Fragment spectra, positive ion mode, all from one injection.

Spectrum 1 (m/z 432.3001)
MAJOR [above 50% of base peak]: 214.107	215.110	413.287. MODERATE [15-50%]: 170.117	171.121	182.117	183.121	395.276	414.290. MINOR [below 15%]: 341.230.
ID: Best ion formula, uncertain: C26H40NO4+. What was isolated is the M+2 isotope of that ion. RT = 647 s

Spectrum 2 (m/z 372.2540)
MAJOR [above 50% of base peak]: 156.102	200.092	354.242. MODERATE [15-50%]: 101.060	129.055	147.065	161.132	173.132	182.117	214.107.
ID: By mass alone: 173.132 C13H17+, 156.102 C8H14NO2+, 147.065 C6H11O4+, 129.055 C6H9O3+, 101.060 C5H9O2+. RT = 691 s

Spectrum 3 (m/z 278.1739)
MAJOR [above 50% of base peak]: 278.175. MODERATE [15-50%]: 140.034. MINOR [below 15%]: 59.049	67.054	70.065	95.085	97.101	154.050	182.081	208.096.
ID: Fragments: 140.034 C6H6NO3+, 70.065 C4H8N+. Ion C16H24NO3+, likely [M+H]+ of C16H23NO3; structure open. RT = 717 s.
Structure candidates for C16H23NO3 [M+H]+, most likely first: Cordypyridone B, C=CC1(C)CC(C)CC(C)C1c1c(O)ccn(O)c1=O 0.33; CC1CC(C)C2c3c(ccn(O)c3=O)OC(C)C2(C)C1 0.16; C=CCC1CC(C)CC(C)C1c1c(O)ccn(O)c1=O 0.12; Hypocrellutin A, CC1CC(C)C2c3c(ccn(O)c3=O)OC(C)(C1)C2C 0.10; something else 0.29

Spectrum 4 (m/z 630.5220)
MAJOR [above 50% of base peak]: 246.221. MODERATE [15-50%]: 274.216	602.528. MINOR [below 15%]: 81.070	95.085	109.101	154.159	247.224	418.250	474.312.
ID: Precursor loses CO to 602.528. By mass alone: 95.085 C7H11+. Ranked ion formulas (unconfirmed): C43H68NO2+ (score 0.22, explains 72%). RT = 646 s

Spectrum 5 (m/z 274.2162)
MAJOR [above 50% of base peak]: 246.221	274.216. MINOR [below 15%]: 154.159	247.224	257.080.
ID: Precursor loses CO to 246.221. Ion C18H28NO+, likely [M+H]+ of C18H27NO; structure open. RT = 645 s

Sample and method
Organism: Alternaria
Mass spectrometer: Q Exactive
Preparation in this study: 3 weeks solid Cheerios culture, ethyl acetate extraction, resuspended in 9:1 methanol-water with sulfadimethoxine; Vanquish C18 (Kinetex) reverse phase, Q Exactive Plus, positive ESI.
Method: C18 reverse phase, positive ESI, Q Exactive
Time: 3 weeks
Material: fungal culture extract
Extract: ethyl acetate
Title: Chemical and Genetic Fungal Diversity
Accession: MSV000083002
